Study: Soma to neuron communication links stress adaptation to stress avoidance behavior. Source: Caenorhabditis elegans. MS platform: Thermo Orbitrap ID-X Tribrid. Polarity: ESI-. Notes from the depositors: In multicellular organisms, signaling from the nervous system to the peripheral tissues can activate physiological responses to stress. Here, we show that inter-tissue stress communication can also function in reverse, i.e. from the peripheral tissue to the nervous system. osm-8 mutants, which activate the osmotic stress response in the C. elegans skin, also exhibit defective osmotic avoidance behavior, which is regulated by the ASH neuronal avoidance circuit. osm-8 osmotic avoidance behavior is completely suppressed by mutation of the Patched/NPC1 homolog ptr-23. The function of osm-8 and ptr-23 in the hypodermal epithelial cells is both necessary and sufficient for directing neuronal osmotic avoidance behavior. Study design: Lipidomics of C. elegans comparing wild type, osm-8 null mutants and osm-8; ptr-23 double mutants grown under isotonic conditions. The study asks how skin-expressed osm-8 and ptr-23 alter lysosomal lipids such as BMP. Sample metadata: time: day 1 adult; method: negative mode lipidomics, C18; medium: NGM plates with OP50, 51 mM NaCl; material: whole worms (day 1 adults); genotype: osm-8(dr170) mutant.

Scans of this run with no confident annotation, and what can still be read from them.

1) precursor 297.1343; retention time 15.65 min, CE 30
- ++++ (> 70 %): 59.014 [C2H3O2-]
- +++ (30–70 %): 57.925	117.966	126.012	215.093 [C10H15O5- loss of C5H6O]
What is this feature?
Ion formula probably C15H21O6-. Confidence 0.71. The spectrum may be mixed.

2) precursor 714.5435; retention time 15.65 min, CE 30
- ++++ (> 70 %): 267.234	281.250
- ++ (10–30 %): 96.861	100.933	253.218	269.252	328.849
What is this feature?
Composition C40H77NO7P-; not identified further.

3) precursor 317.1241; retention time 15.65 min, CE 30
- ++++ (> 70 %): 59.014 [C2H3O2-]
- +++ (30–70 %): 99.045 [C5H7O2-]
- ++ (10–30 %): 57.035 [C3H5O-]	97.066 [C6H9O-]	113.061 [C6H9O2-]	141.017	277.854
Which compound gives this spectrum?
Ion formula probably C14H21O8-. Confidence 0.57. The spectrum may be mixed.

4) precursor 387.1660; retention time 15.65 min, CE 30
- ++++ (> 70 %): 59.014 [C2H3O2-]	141.017
- ++ (10–30 %): 87.010 [C3H3O3-]	99.904	143.073
What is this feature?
Ion formula probably C18H27O9-. This scan alone may not settle the call. Confidence 0.87. The spectrum may be mixed.

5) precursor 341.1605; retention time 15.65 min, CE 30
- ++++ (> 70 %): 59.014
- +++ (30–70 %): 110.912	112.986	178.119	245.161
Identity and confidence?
Ion formula probably C17H25O7-. The spectrum may be mixed.

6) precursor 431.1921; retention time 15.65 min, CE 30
- ++++ (> 70 %): 59.014 [C2H3O2-]
- +++ (30–70 %): 87.009 [C3H3O3-]	97.067 [C6H9O-]
- ++ (10–30 %): 110.001
Best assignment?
Ion formula probably C20H31O10-. Confidence 0.83. The spectrum may be mixed.

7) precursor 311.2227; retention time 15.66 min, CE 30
- ++++ (> 70 %): 267.196 [C16H27O3- loss of C2H4O]	311.221 [precursor]
- +++ (30–70 %): 59.014 [C2H3O2-]	139.038
Annotation?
Ion formula probably C18H31O4-. Confidence 0.75. The spectrum may be mixed.

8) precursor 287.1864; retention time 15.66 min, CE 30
- ++++ (> 70 %): 59.014 [C2H3O2-]
- ++ (10–30 %): 227.972
- + (≤ 10 %): 113.061	203.974	228.980
What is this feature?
Ion formula probably C15H27O5-. Another ion of the same compound would help confirm this. Confidence 0.67. The spectrum may be mixed.

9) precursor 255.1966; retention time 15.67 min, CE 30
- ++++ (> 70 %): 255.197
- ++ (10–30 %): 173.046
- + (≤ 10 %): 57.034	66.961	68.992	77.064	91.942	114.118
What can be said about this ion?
Ion formula probably C15H27O3-. This scan alone may not settle the call. The spectrum may be mixed.

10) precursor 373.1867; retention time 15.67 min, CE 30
- ++++ (> 70 %): 59.014 [C2H3O2-]
- ++ (10–30 %): 81.868	87.009 [C3H3O3-]	108.042
Best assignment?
Ion formula probably C18H29O8-. Confidence 0.86.

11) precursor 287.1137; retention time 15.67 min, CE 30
- ++++ (> 70 %): 59.014 [C2H3O2-]
- ++ (10–30 %): 203.974	227.973	287.115 [precursor]
- + (≤ 10 %): 57.035 [C3H5O-]	87.009 [C3H3O3-]	111.045	113.061 [C6H9O2-]	185.964
Identity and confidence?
Ion formula probably C13H19O7-. Confidence 0.56. The spectrum may be mixed.

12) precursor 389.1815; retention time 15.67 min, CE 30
- ++++ (> 70 %): 59.014 [C2H3O2-]
- + (≤ 10 %): 87.009 [C3H3O3-]	156.822	346.884	369.288
Which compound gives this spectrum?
Ion formula probably C18H29O9-. Confidence 0.67. The spectrum may be mixed.

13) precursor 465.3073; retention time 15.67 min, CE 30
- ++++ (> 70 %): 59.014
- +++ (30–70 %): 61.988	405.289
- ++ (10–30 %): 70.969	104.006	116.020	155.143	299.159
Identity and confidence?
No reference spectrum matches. Formula candidates: C24H41N4O5-, score 0.13.

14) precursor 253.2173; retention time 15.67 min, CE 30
- ++++ (> 70 %): 209.155 [C13H21O2- loss of C3H8]	253.217 [precursor]
- ++ (10–30 %): 132.990
Which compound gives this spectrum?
Composition C16H29O2-; not identified further. This scan alone may not settle the call. Confidence 0.98. The spectrum may be mixed.

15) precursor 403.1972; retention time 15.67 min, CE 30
- ++++ (> 70 %): 59.014 [C2H3O2-]
- +++ (30–70 %): 113.061 [C6H9O2-]
- ++ (10–30 %): 136.074	403.198 [precursor]
What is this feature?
Ion formula probably C19H31O9-. Confidence 0.72. The spectrum may be mixed.

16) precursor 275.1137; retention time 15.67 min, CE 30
- ++++ (> 70 %): 59.014 [C2H3O2-]
- +++ (30–70 %): 50.063	99.045 [C5H7O2-]	102.033
What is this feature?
Ion formula probably C12H19O7-. Confidence 0.71. The spectrum may be mixed.

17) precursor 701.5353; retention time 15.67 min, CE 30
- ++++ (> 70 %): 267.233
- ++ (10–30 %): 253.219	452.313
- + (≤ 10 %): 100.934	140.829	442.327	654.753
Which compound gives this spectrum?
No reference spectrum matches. No confident formula.

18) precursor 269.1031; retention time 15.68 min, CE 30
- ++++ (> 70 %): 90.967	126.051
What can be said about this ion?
Ion formula probably C13H17O6-. This scan alone may not settle the call. The spectrum may be mixed.

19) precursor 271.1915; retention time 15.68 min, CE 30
- ++++ (> 70 %): 271.192 [precursor]
- +++ (30–70 %): 59.014 [C2H3O2-]	73.029 [C3H5O2-]	80.886	87.008 [C3H3O3-]	140.827	165.844
Annotation?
Ion formula probably C15H27O4-. Confidence 0.65. The spectrum may be mixed.

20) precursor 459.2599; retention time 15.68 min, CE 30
- ++++ (> 70 %): 59.014 [C2H3O2-]
- +++ (30–70 %): 238.110	427.215
- ++ (10–30 %): 87.046 [C4H7O2-]
Identity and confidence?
Ion formula probably C23H39O9-. This scan alone may not settle the call. Confidence 0.71. The spectrum may be mixed.

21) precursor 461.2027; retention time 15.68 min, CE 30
- ++++ (> 70 %): 59.014 [C2H3O2-]
- ++ (10–30 %): 56.958	99.046 [C5H7O2-]	107.890	113.061 [C6H9O2-]	139.167	142.857	170.978 [C2H3O9-]	186.824	294.775	448.943
Best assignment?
Ion formula probably C21H33O11-. Confidence 0.68. The spectrum may be mixed.

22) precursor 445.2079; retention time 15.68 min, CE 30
- ++++ (> 70 %): 59.014 [C2H3O2-]
- ++ (10–30 %): 221.755	241.927	255.855	328.001
Which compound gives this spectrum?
Ion formula probably C21H33O10-. Another ion of the same compound would help confirm this. Confidence 0.90. The spectrum may be mixed.

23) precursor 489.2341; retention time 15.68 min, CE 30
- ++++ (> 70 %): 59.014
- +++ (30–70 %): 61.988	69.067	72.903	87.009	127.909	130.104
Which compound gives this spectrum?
Ion formula probably C23H37O11-. This scan alone may not settle the call. The spectrum may be mixed.

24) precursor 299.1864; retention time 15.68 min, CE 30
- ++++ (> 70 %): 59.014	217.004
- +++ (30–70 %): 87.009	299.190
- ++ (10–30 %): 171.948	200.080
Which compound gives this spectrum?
Ion formula probably C16H27O5-. This scan alone may not settle the call. The spectrum may be mixed.

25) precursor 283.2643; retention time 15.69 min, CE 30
- ++++ (> 70 %): 283.264 [precursor]
- + (≤ 10 %): 59.014 [C2H3O2-]	83.050 [C5H7O-]	99.045 [C5H7O2-]	201.025
Best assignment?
Ion formula probably C18H35O2-. Confidence 0.53.
